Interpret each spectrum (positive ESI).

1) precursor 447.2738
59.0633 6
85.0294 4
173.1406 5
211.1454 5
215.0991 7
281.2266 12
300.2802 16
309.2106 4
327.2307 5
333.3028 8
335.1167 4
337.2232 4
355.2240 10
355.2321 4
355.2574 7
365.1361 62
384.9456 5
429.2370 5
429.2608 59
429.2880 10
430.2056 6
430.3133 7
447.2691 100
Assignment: Tentative composition C26H39O6+. Another ion of the same compound would help confirm this. Retention time: 1.0 min.

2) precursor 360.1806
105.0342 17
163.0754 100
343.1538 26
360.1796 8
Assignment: [M+NH4]+ of C20H22O5; a weak lead is Di(propylene glycol) dibenzoate, CC(COCC(C)OC(=O)c1ccccc1)OC(=O)c1ccccc1 or something close to it. Confidence 0.58. Retention time: 1.0 min.
Candidates for C20H22O5 [M+NH4]+, with the chance of each: Di(propylene glycol) dibenzoate, CC(COCC(C)OC(=O)c1ccccc1)OC(=O)c1ccccc1, p=0.40; 3-(3-benzoyloxypropoxy)propyl benzoate, O=C(OCCCOCCCOC(=O)c1ccccc1)c1ccccc1, p=0.08; 2-(2-benzoyloxypropoxy)propyl benzoate, CC(COC(=O)c1ccccc1)OCC(C)OC(=O)c1ccccc1, p=0.04; 2-(1-benzoyloxypropan-2-yloxy)propyl benzoate, CC(COC(=O)c1ccccc1)OC(C)COC(=O)c1ccccc1, p=0.03; none of these, p=0.45
Peak formulas, by exact mass: 360.1796 precursor; 343.1538 C20H23O5+ (loss of NH3); 163.0754 C10H11O2+ (loss of C10H15NO3); 105.0342 C7H5O+

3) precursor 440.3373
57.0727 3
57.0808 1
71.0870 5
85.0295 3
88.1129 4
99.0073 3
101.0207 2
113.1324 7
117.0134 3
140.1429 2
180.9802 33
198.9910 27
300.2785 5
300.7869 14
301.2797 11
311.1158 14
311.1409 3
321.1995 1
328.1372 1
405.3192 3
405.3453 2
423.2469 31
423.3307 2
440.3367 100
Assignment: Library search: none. No formula scored well. Low-mass fragments fit 140.1429 C9H18N+, 113.1324 C8H17+, 99.0073 C4H3O3+, 88.1129 C5H14N+. Retention time: 1.0 min.

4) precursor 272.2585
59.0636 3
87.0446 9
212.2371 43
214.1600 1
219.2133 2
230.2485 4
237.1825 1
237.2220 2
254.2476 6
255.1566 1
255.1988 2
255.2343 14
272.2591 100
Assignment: Composition C16H34NO2+; not identified further. This scan alone may not settle the call. Confidence 0.97. Retention time: 1.2 min.
Peak formulas, by exact mass: 272.2591 precursor; 254.2476 C16H32NO+ (loss of H2O); 237.2220 C16H29O+ (loss of H2O + NH3); 230.2485 C14H32NO+ (loss of C2H2O); 212.2371 C14H30N+ (loss of C2H4O2); 87.0446 C4H7O2+ (loss of C12H27N)

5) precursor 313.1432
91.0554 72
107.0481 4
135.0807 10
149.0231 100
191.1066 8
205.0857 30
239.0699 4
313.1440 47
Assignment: Likely Benzyl butyl phthalate, CCCCOC(=O)c1ccccc1C(=O)OCc1ccccc1 or a close isomer (C19H20O4, [M+H]+). Class: Benzene and substituted derivatives. Confidence 0.72. Retention time: 1.1 min.
Candidates for C19H20O4 [M+H]+, with the chance of each: Benzyl butyl phthalate, CCCCOC(=O)c1ccccc1C(=O)OCc1ccccc1, p=0.72; none of these, p=0.28
Peak formulas, by exact mass: 313.1440 precursor; 239.0699 C15H11O3+ (loss of C4H10O); 205.0857 C12H13O3+ (loss of C7H8O); 191.1066 C12H15O2+ (loss of C7H6O2); 149.0231 C8H5O3+ (loss of C11H16O); 135.0807 C9H11O+ (loss of C10H10O3)

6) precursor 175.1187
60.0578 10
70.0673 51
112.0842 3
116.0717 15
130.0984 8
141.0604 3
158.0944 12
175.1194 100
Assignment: Composition C6H15N4O2+; not identified further. This scan alone may not settle the call. Retention time: 1.0 min.

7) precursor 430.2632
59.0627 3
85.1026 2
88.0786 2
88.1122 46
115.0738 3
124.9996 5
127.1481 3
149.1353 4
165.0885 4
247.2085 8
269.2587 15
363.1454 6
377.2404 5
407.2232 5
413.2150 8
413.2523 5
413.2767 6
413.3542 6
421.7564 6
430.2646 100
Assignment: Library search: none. No formula scored well. Low-mass fragments fit 127.1481 C9H19+, 88.1122 C5H14N+. Retention time: 1.0 min.

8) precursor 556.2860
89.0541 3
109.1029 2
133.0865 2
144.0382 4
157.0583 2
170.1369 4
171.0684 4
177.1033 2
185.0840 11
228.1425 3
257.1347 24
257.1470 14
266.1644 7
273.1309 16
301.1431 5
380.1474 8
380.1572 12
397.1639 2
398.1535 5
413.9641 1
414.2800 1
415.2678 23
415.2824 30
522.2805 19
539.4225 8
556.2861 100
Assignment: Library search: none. No formula scored well. Precursor loses C2H8NO4P to 415.2678. Low-mass fragments fit 133.0865 C6H13O3+. Retention time: 1.3 min.

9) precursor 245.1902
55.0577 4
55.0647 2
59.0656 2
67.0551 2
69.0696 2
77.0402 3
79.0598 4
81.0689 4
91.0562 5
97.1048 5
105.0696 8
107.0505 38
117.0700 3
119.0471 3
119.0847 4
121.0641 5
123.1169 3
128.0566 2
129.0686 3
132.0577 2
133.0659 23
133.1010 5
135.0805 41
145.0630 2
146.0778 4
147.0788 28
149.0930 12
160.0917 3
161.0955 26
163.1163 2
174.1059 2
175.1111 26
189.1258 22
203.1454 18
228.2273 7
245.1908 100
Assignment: Tentative composition C17H25O+. The call may need more than this one scan. Retention time: 1.3 min.

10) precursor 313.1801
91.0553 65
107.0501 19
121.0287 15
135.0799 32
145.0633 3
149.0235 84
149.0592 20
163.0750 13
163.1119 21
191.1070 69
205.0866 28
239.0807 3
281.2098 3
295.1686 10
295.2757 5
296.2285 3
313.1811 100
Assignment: Ion C20H25O3+, likely [M+H]+ of C20H24O3; structure open. Confidence 0.86. Retention time: 1.2 min.
Peak formulas, by exact mass: 313.1811 precursor; 295.1686 C20H23O2+ (loss of H2O); 205.0866 C12H13O3+ (loss of C8H12); 191.1070 C12H15O2+ (loss of C8H10O); 163.1119 C11H15O+ (loss of C9H10O2); 163.0750 C10H11O2+ (loss of C10H14O); 149.0592 C9H9O2+ (loss of C11H16O); 149.0235 C8H5O3+ (loss of C12H20); 135.0799 C9H11O+ (loss of C11H14O2); 121.0287 C7H5O2+ (loss of C13H20O); 107.0501 C7H7O+; 91.0553 C7H7+

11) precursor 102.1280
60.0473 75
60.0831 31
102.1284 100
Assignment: Tentative composition C6H16N+. Retention time: 1.4 min.

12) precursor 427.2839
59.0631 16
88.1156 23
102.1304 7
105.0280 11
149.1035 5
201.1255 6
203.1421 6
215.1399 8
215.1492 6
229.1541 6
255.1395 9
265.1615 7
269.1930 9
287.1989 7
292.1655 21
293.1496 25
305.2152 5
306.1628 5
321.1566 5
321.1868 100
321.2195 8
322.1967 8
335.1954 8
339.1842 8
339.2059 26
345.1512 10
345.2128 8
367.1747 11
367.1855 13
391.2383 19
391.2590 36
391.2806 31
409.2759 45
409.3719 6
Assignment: Tentative composition C27H39O4+. Retention time: 1.4 min.

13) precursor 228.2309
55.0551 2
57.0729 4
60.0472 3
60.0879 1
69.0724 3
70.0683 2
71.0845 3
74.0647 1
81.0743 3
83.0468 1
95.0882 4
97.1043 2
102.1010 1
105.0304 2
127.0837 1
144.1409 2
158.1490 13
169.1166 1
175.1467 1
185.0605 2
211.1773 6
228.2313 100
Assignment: Tentative composition C14H30NO+. The call may need more than this one scan. Retention time: 1.0 min.

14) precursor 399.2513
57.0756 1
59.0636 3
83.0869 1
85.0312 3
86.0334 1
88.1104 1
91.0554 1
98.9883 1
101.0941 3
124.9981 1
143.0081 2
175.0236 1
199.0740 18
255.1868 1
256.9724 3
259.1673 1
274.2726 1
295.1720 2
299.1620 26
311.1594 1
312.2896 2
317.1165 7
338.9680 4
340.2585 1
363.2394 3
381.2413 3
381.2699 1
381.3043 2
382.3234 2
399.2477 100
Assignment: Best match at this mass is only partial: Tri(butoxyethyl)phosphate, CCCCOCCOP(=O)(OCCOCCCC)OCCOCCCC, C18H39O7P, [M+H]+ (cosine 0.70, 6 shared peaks). Candidate ion formulas, none certain: C18H40O7P+, score 0.56. If right, neutral C18H39O7P, [M+H]+. Assuming C18H40O7P+: assigned ions: 381.2413 C18H38O6P+, 299.1620 C12H28O6P+, 199.0740 C6H16O5P+. Precursor loses H2O to 381.2413. Retention time: 1.3 min.

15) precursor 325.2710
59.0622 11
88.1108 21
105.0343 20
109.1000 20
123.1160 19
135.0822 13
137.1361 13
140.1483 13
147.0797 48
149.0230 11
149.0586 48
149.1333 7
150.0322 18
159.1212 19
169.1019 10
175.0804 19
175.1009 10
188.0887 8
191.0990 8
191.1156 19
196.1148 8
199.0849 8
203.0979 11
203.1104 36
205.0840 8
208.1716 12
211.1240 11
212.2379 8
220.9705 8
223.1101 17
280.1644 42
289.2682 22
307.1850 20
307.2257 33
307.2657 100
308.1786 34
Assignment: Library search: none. No formula scored well. Low-mass fragments fit 123.1160 C9H15+. Retention time: 1.0 min.

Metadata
Sample origin: Mus musculus
Study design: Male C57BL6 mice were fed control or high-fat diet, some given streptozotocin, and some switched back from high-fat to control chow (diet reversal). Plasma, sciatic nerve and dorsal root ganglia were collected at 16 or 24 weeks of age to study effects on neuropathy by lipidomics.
Strain: C57BL/6
Time: 16 weeks of age
Material: dorsal root ganglia
Treatment: control diet
Project: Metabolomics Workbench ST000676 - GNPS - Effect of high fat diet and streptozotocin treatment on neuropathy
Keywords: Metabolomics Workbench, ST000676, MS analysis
